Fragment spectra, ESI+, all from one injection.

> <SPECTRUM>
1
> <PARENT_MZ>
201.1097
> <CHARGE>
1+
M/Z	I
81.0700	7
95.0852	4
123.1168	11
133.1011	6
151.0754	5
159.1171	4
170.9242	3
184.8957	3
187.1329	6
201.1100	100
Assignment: Tentative composition C8H18NaO4+. This spectrum alone may not be enough to confirm it. RT = 23.9 min

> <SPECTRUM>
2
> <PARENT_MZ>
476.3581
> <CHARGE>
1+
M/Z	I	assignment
95.0856	3
97.1013	3
117.0546	4
121.1012	3
135.1173	2
159.0653	100	C7H11O4+
265.2527	7	C18H33O+
381.2999	63	C23H41O4+
Assignment: Tentative composition C25H50NO7+. RT = 24.4 min

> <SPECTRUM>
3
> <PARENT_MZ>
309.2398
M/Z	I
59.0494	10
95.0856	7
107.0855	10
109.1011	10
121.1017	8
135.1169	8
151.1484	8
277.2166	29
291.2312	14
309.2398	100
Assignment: By mass alone: 109.1011 C8H13+, 107.0855 C8H11+, 95.0856 C7H11+, 59.0494 C3H7O+. RT = 23.7 min

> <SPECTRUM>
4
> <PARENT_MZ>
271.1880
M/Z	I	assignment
69.0700	7	C5H9+
81.0699	8	C6H9+
83.0855	7	C6H11+
95.0855	15	C7H11+
97.1013	5	C7H13+
109.1012	9	C8H13+
203.1794	6
211.2058	8
219.2017	6
271.1883	100	C13H28NaO4+ (precursor)
Assignment: C13H28NaO4+; most likely C13H28O4 as [M+Na]+. No structure assigned. Another ion of the same compound would help confirm this. Estimated probability 0.77. RT = 23.7 min

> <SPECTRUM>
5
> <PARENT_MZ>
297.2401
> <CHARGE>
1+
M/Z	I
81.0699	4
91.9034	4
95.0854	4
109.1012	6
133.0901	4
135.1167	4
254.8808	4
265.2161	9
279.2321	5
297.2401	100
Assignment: Composition C16H34NaO3+; not identified further. Another ion of the same compound would help confirm this. RT = 23.5 min

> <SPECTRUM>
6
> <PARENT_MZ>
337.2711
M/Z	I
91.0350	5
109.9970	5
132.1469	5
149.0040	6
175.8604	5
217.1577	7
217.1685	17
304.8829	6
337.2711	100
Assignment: Composition C19H38NaO3+; not identified further. Another ion of the same compound would help confirm this. RT = 24.9 min

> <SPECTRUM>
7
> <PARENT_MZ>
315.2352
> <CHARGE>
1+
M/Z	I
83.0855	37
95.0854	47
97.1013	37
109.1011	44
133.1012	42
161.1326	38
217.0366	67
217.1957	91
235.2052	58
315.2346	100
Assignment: By mass alone: 109.1011 C8H13+, 97.1013 C7H13+, 95.0854 C7H11+, 83.0855 C6H11+. RT = 24.0 min

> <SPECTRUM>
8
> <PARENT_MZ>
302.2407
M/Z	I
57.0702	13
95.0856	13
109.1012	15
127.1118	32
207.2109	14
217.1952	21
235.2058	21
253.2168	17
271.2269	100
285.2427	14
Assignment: By mass alone: 95.0856 C7H11+, 57.0702 C4H9+. RT = 24.0 min

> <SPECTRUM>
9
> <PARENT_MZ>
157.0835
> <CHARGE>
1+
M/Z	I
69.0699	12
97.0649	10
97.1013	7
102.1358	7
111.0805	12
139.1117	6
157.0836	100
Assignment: Tentative composition C6H14NaO3+. This spectrum alone may not be enough to confirm it. RT = 24.5 min

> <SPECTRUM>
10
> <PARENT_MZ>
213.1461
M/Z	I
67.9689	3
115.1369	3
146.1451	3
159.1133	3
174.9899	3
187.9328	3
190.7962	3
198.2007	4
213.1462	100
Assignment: Composition C10H22NaO3+; not identified further. Another ion of the same compound would help confirm this. RT = 24.4 min

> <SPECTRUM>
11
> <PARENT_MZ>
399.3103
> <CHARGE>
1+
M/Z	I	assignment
57.0338	14	C3H5O+
81.0699	12	C6H9+
83.0855	13	C6H11+
95.0856	16	C7H11+
117.0546	100	C5H9O3+
135.1168	12	C10H15+
265.2528	21	C18H33O+
339.2894	59	C21H39O3+
381.2998	68	C23H41O4+
399.3109	12	C23H43O5+ (precursor)
Assignment: Tentative composition C23H43O5+. RT = 24.9 min

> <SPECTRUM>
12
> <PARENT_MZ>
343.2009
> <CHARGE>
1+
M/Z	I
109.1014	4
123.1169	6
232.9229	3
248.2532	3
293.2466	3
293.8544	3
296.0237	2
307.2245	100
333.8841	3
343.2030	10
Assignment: Mass differences fit HCl to 307.2245. By mass alone: 123.1169 C9H15+. RT = 23.6 min

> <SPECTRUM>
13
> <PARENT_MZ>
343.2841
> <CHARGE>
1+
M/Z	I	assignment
69.0700	35	C5H9+
81.0699	21	C6H9+
83.0856	40	C6H11+
95.0856	26	C7H11+
97.1014	26	C7H13+
121.1011	24	C9H13+
135.1168	35	C10H15+
149.1328	29	C11H17+
247.2422	61	C18H31+
265.2528	100	C18H33O+
Assignment: Tentatively 9-acetyloxyoctadecanoic acid, CCCCCCCCCC(CCCCCCCC(=O)O)OC(C)=O or a related isomer (C20H38O4, [M+H]+). Estimated probability 0.51. RT = 24.6 min.
Candidates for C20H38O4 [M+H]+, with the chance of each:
9-acetyloxyoctadecanoic acid, CCCCCCCCCC(CCCCCCCC(=O)O)OC(C)=O (0.09)
12-acetyloxyoctadecanoic acid, CCCCCCC(CCCCCCCCCCC(=O)O)OC(C)=O (0.07)
8-acetyloxyoctadecanoic acid, CCCCCCCCCCC(CCCCCCC(=O)O)OC(C)=O (0.05)
10-acetyloxyoctadecanoic acid, CCCCCCCCC(CCCCCCCCC(=O)O)OC(C)=O (0.03)
none of these (0.76)

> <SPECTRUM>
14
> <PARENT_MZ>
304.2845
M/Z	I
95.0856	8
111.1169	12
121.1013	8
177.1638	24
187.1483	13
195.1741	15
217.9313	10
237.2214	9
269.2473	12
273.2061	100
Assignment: Composition C17H38NO3+; not identified further. This scan alone may not settle the call. Some main peaks are unassigned, so the spectrum may be mixed. RT = 23.6 min

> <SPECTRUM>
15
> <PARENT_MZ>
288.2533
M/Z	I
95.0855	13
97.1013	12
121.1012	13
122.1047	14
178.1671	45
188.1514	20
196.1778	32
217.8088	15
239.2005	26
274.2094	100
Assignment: C16H34NO3+; most likely C16H30O3 as [M+NH4]+. No structure assigned. Some main peaks are unassigned, so the spectrum may be mixed. RT = 23.6 min

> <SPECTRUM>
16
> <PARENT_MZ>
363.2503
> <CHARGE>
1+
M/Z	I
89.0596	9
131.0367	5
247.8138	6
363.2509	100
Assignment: Composition C20H36NaO4+; not identified further. Another ion of the same compound would help confirm this. RT = 23.5 min

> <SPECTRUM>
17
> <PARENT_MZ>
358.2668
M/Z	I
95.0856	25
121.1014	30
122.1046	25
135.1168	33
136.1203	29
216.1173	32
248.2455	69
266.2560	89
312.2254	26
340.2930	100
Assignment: Composition C20H37O5+; not identified further. The selected precursor is its M+1 isotope peak. RT = 23.7 min

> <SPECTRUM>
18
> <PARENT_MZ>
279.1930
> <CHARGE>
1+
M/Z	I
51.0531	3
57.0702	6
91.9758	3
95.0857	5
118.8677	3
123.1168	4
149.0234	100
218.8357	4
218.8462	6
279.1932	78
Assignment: Composition C15H28NaO3+; not identified further. Another ion of the same compound would help confirm this. RT = 23.5 min

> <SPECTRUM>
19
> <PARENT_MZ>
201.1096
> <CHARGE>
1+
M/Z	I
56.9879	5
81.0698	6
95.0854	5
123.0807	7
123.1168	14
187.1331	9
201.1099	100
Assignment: Tentative composition C8H18NaO4+. RT = 24.6 min

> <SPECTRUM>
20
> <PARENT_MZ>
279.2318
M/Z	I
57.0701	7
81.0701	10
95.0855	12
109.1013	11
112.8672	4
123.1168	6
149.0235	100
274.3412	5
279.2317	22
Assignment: Composition C18H31O2+; not identified further. Some main peaks are unassigned, so the spectrum may be mixed. RT = 23.9 min

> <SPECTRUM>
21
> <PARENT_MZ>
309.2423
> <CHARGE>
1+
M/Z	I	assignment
93.0700	10	C7H9+
95.0491	9	C6H7O+
107.0855	11	C8H11+
133.1011	8	C10H13+
147.1169	9	C11H15+
151.1118	28	C10H15O+
161.1325	13	C12H17+
203.1278	13
277.2162	100	C18H29O2+
309.2425	14	C19H33O3+ (precursor)
Assignment: Likely the lipid FA 18:3;O methyl ester (C19H32O3, [M+H]+). Estimated probability 0.75. RT = 24.2 min

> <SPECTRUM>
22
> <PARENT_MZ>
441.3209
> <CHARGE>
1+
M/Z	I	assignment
81.0700	10	C6H9+
83.0855	7	C6H11+
95.0855	12	C7H11+
97.1013	9	C7H13+
159.0653	100	C7H11O4+
215.9416	12
215.9545	13
265.2530	13	C18H33O+
381.2754	6
381.3002	50	C23H41O4+
Assignment: C25H45O6+; most likely C25H44O6 as [M+H]+. No structure assigned. Class: Glycerolipids. Estimated probability 0.89. RT = 24.4 min

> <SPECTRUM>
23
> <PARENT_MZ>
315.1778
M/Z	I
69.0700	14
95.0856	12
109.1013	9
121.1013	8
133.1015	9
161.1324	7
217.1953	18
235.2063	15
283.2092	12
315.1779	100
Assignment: Ranked ion formulas (unconfirmed): C20H27OS+ (score 0.79, explains 82%). If C20H27OS+: main product ions: 217.1953 C16H25+, 161.1324 C12H17+, 133.1015 C10H13+, 121.1013 C9H13+, 109.1013 C8H13+, 95.0856 C7H11+, 69.0700 C5H9+. RT = 24.0 min

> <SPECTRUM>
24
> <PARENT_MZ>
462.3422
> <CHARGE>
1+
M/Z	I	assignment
95.0855	6	C7H11+
117.0546	24	C5H9O3+
215.7694	15
265.2528	6	C18H33O+
304.1592	6
329.7006	6
339.2896	12	C21H39O3+
346.9896	4
381.3000	100	C23H41O4+
416.3613	5
Assignment: C24H48NO7+; most likely C24H44O7 as [M+NH4]+. No structure assigned. Estimated probability 0.83. RT = 24.5 min

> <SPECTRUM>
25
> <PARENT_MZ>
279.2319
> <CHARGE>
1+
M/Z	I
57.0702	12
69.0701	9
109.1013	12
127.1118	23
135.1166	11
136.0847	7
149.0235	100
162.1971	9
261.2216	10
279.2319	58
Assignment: C18H31O2+; most likely C18H30O2 as [M+H]+. No structure assigned. RT = 24.3 min

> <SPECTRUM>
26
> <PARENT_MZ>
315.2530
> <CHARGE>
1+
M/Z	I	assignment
83.0857	35	C6H11+
85.0648	33	C5H9O+
95.0857	59	C7H11+
109.1012	73	C8H13+
150.1002	34
159.9700	39
205.1956	45	C15H25+
213.2355	39
265.2164	100	C17H29O2+
301.2377	62	C17H33O4+
Assignment: C18H35O4+; most likely C18H34O4 as [M+H]+. No structure assigned. Estimated probability 0.78. RT = 24.3 min

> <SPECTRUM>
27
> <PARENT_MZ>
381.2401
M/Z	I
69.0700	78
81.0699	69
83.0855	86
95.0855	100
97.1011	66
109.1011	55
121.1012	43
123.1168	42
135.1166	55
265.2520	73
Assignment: Ranked ion formulas (unconfirmed): C23H34NaO3+ (score 0.15, explains 87%). By mass alone: 135.1166 C10H15+, 123.1168 C9H15+, 121.1012 C9H13+, 109.1011 C8H13+, 97.1011 C7H13+, 95.0855 C7H11+, 83.0855 C6H11+, 81.0699 C6H9+, 69.0700 C5H9+. RT = 24.4 min

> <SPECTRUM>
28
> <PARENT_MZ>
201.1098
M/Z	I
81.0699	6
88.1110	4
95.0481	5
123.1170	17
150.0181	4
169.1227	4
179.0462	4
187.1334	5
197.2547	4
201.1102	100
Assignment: Tentative composition C8H18NaO4+. This spectrum alone may not be enough to confirm it. RT = 24.3 min

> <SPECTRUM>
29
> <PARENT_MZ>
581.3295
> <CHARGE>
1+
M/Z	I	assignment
216.1873	7	C16H24+•
218.0603	11
287.8091	6
330.7204	7
341.0442	7
343.6961	6
461.2871	19	C25H42NaO6+
509.3658	7
521.3090	40	C27H46NaO8+
581.3297	100	C29H50NaO10+ (precursor)
Assignment: C29H50NaO10+; most likely C29H50O10 as [M+Na]+. No structure assigned. This scan alone may not settle the call. Estimated probability 0.93. RT = 24.6 min

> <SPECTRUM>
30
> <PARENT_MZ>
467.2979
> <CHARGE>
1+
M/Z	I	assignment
150.0150	4
216.2094	17
219.7712	4
223.1944	4
238.8239	4
287.7853	4
304.1794	4
415.0654	5
421.2925	64	C23H42NaO5+
467.2979	100	C24H44NaO7+ (precursor)
Assignment: Tentative composition C24H44NaO7+. This scan alone may not settle the call. Estimated probability 0.80. RT = 24.4 min

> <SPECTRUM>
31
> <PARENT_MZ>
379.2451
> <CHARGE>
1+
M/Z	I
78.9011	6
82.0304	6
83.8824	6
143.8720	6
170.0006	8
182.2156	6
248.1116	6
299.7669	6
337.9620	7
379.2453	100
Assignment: Tentative composition C20H36NaO5+. Another ion of the same compound would help confirm this. RT = 23.8 min

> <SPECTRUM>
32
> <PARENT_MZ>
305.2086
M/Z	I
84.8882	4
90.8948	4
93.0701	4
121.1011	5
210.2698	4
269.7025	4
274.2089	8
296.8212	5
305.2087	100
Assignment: Composition C17H30NaO3+; not identified further. Another ion of the same compound would help confirm this. RT = 23.8 min

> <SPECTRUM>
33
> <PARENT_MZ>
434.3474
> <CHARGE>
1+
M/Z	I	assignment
95.0855	18	C7H11+
97.1014	12	C7H13+
121.1011	18	C9H13+
135.1166	18	C10H15+
247.2420	31
265.2528	100
283.2622	15
339.2890	81	C21H39O3+
357.3006	31	C21H41O4+
399.3106	16	C23H43O5+
Assignment: C23H48NO6+; most likely C23H44O6 as [M+NH4]+. No structure assigned. Estimated probability 0.97. RT = 23.8 min

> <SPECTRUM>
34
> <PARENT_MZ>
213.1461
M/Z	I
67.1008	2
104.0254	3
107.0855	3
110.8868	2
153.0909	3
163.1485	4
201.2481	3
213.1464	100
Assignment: Composition C10H22NaO3+; not identified further. Another ion of the same compound would help confirm this. RT = 23.7 min

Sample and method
Source given for the study: environmental samples
Extract: PPL solid-phase extraction
Material: algae extract 15% in marine DOM
Method: laboratory 24
Title: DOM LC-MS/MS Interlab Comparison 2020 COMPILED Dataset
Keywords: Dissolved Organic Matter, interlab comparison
